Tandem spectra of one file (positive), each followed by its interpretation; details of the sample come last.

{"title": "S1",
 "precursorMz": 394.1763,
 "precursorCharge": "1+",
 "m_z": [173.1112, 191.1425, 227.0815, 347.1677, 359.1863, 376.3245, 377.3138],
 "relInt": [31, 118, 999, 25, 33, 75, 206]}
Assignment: Ion formula C21H29ClNO4+; adduct and structure open. This scan alone may not settle the call. Retention time: 9.2 min.

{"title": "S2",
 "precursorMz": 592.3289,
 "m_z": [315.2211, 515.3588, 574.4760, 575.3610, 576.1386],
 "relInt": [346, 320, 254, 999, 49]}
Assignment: Ion formula C28H50NO12+; adduct and structure open. This scan alone may not settle the call. Much of the strong signal is not assigned to this ion. Retention time: 9.0 min.

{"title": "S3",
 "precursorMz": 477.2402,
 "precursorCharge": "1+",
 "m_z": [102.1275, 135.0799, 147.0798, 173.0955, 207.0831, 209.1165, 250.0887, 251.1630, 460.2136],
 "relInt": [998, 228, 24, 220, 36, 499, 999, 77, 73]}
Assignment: Formula candidates: C25H37N2O5S+, score 0.87. If C25H37N2O5S+: main product ions: 460.2136 C25H34NO5S+, 251.1630 C15H23O3+, 250.0887 C13H16NO2S+, 209.1165 C12H17O3+, 173.0955 C12H13O+, 135.0799 C9H11O+, 102.1275 C6H16N+. Retention time: 9.3 min.

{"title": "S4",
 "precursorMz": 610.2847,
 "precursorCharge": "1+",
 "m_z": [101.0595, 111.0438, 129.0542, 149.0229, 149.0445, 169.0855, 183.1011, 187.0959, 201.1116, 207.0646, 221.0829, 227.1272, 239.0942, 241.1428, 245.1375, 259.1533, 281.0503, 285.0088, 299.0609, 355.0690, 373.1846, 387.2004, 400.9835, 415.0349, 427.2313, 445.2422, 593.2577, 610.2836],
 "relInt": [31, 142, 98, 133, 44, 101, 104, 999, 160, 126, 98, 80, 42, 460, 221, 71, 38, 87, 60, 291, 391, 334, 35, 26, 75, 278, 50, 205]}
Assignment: Low-mass fragments fit 129.0542 C6H9O3+, 111.0438 C6H7O2+. Retention time: 9.1 min.

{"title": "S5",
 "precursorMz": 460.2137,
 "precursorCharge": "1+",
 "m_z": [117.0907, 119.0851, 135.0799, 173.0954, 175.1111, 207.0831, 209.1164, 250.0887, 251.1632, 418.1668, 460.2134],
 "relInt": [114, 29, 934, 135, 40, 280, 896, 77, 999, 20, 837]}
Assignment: Formula candidates: C25H34NO5S+, score 0.87. Top candidate: [M+H]+ of C25H33NO5S. If C25H34NO5S+: assigned ions: 251.1632 C15H23O3+, 250.0887 C13H16NO2S+, 209.1164 C12H17O3+, 207.0831 C12H15OS+, 173.0954 C12H13O+, 135.0799 C9H11O+, 117.0907 C6H13O2+. Retention time: 9.4 min.

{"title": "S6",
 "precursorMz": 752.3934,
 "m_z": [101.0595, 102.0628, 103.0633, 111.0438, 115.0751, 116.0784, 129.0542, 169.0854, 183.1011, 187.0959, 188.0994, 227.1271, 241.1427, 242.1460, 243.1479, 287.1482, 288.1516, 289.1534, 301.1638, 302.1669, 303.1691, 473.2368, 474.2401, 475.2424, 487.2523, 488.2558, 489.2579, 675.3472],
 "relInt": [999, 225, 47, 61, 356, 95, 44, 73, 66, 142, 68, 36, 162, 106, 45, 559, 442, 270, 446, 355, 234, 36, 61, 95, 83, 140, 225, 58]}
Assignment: Low-mass fragments fit 115.0751 C6H11O2+, 111.0438 C6H7O2+, 101.0595 C5H9O2+. Retention time: 9.1 min.

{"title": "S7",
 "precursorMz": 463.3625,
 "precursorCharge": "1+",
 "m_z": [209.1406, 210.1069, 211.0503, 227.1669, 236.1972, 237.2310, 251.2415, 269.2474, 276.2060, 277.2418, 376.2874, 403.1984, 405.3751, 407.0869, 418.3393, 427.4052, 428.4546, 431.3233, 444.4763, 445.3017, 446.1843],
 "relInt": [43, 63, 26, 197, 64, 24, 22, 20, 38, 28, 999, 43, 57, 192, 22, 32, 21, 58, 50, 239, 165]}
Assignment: Formula candidates: C26H47N4O3+, score 0.12. Retention time: 9.5 min.

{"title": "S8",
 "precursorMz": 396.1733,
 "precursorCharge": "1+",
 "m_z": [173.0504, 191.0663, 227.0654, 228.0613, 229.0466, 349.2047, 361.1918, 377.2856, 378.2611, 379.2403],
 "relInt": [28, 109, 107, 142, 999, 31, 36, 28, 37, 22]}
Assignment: Ion formula probably C21H29ClNO4+. What was isolated is the M+2 isotope of that ion. Retention time: 9.2 min.

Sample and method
Source: Homo sapiens
Instrument: LTQ Orbitrap Velos
Study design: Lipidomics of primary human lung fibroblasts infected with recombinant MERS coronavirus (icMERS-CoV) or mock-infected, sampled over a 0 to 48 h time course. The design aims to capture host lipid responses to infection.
This injection: treatment: icMERS-CoV infection; method: lipidomics LC-MS/MS, HSST3 column, positive mode; time: 0 h; material: primary lung fibroblasts
Study: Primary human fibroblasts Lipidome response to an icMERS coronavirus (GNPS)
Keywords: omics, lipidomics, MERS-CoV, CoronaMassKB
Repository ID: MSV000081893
